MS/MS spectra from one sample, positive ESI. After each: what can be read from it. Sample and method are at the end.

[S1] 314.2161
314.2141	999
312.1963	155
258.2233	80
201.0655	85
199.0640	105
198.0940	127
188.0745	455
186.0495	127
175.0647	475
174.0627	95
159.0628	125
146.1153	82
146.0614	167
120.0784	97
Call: Reads as metal adduct ion. This scan alone may not settle the call. Observed at 345 s.

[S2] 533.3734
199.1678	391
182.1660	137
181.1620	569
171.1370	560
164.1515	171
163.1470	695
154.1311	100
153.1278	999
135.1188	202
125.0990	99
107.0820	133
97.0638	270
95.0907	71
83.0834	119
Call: Assigned ions: 199.1678 C12H23O2+, 171.1370 C10H19O2+, 163.1470 C12H19+, 153.1278 C10H17O+. [M+H]+ of C28H52O9; a weak lead is CCCCCCCCCC(CC(=O)OC(CCCCCCC)CC(=O)O)OC1OC(C)C(O)C(O)C1O or something close to it. Observed at 345 s.
Chance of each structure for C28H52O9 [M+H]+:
  0.26 CCCCCCCCCC(CC(=O)OC(CCCCCCC)CC(=O)O)OC1OC(C)C(O)C(O)C1O
  0.18 CCCCCCCCCC(CC(=O)O)OC(=O)CC(CCCCCCC)OC1OC(C)C(O)C(O)C1O
  0.56 none of these

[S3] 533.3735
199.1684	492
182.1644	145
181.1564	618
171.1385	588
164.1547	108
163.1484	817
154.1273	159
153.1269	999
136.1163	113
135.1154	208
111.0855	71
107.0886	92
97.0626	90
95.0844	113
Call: Peaks explained: 163.1484 C12H19+, 153.1269 C10H17O+. [M+H]+ of C28H52O9; a weak lead is CCCCCCCCCC(CC(=O)OC(CCCCCCC)CC(=O)O)OC1OC(C)C(O)C(O)C1O or something close to it. Class: Fatty Acyls. Observed at 347 s.
Chance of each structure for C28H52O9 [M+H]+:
  0.26 CCCCCCCCCC(CC(=O)OC(CCCCCCC)CC(=O)O)OC1OC(C)C(O)C(O)C1O
  0.18 CCCCCCCCCC(CC(=O)O)OC(=O)CC(CCCCCCC)OC1OC(C)C(O)C(O)C1O
  0.56 none of these

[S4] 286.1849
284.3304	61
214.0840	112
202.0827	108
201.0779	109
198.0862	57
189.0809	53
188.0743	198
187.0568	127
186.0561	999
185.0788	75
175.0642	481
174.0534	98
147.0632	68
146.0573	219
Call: Probably not a sample metabolite as such: calcium adduct ion, CaC15H29NNa+. Observed at 349 s.

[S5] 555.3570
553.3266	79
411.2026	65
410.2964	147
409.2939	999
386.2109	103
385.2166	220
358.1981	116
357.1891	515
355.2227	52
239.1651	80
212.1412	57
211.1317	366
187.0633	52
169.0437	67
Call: Neutral losses: C6H10O4 to 409.2939. Assigned ions: 385.2166 C18H34NaO7+, 239.1651 C14H23O3+. [M+Na]+ of C28H52O9; a weak lead is CCCCCCCCCC(CC(=O)O)OC(=O)CC(CCCCCCC)OC1OC(C)C(O)C(O)C1O or something close to it. Observed at 351 s.
Chance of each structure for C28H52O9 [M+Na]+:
  0.41 CCCCCCCCCC(CC(=O)O)OC(=O)CC(CCCCCCC)OC1OC(C)C(O)C(O)C1O
  0.14 CCCCCCCCCC(CC(=O)OC(CCCCCCC)CC(=O)O)OC1OC(C)C(O)C(O)C1O
  0.45 none of these

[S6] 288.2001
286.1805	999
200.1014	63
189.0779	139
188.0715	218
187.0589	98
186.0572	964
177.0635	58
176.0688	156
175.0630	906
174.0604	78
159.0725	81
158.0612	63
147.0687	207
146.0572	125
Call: Probably not a sample metabolite as such: calcium adduct ion, CaC17H30N+. Observed at 351 s.

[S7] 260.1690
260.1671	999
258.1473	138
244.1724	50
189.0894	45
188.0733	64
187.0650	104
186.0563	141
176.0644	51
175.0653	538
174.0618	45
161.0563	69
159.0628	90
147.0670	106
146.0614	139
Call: Fragments: 189.0894 C12H13O2+, 146.0614 C9H8NO+. Ion C16H22NO2+, likely [M+H]+ of C16H21NO2; structure open. Observed at 351 s.

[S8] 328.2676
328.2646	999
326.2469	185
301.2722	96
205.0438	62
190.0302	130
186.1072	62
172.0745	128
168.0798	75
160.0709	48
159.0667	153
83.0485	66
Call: Tentative composition C22H34NO+. This scan alone may not settle the call. Observed at 351 s.

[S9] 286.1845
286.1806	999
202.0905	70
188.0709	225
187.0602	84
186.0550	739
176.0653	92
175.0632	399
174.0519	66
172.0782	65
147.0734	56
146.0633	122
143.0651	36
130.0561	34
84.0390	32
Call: Probably not a sample metabolite as such: calcium adduct ion, CaC17H28N+. Observed at 353 s.

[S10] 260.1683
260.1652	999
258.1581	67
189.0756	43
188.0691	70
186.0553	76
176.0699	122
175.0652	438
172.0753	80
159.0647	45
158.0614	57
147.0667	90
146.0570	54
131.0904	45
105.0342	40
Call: Assigned ions: 188.0691 C11H10NO2+, 172.0753 C11H10NO+, 158.0614 C10H8NO+, 105.0342 C7H5O+. Ion C16H22NO2+, likely [M+H]+ of C16H21NO2; structure open. Observed at 353 s.

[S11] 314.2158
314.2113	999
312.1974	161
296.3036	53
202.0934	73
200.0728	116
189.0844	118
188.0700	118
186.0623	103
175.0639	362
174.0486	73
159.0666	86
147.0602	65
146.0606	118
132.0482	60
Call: Tentative composition C20H28NO2+. This scan alone may not settle the call. Observed at 353 s.

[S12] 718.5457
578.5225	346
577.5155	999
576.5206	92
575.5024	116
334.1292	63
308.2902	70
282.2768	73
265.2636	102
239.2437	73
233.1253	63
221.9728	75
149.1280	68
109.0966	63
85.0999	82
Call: Assigned ions: 578.5225 C33H73NO4P+, 575.5024 C37H67O4+, 85.0999 C6H13+. Tentative composition C39H77NO8P+. Observed at 355 s.

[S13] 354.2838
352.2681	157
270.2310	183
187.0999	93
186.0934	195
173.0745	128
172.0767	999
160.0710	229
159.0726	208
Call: Tentative composition C24H36NO+. This scan alone may not settle the call. Observed at 357 s.
Chance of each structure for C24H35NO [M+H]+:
  0.08 1-methyl-2-[(Z)-tetradec-3-enyl]quinolin-4-one, CCCCCCCCCCC=CCCc1cc(=O)c2ccccc2n1C
  0.07 1-methyl-2-[(Z)-tetradec-4-enyl]quinolin-4-one, CCCCCCCCCC=CCCCc1cc(=O)c2ccccc2n1C
  0.06 CCCCCC=CCCCCCCCCc1cc(=O)c2ccccc2[nH]1 (in silico)
  0.05 1-methyl-2-[(Z)-tetradec-5-enyl]quinolin-4-one, CCCCCCCCC=CCCCCc1cc(=O)c2ccccc2n1C
  0.74 none of these

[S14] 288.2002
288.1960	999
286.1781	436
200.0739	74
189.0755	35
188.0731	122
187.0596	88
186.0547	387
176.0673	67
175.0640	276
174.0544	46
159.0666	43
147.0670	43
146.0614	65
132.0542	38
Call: Probably not a sample metabolite as such: calcium adduct ion, CaC17H30N+. Observed at 359 s.

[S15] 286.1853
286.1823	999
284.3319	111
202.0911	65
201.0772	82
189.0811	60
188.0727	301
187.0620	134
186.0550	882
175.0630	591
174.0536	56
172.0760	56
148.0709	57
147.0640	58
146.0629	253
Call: Probably not a sample metabolite as such: calcium adduct ion, CaC15H29NNa+. Observed at 361 s.

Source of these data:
Sample origin: Pseudomonas aeruginosa
Mass spectrometer: microTOF LC
Extract: ethyl acetate/methanol
Genotype: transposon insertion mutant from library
Strain: PA14
Data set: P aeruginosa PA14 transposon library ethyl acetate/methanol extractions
Keywords: proteomics
MassIVE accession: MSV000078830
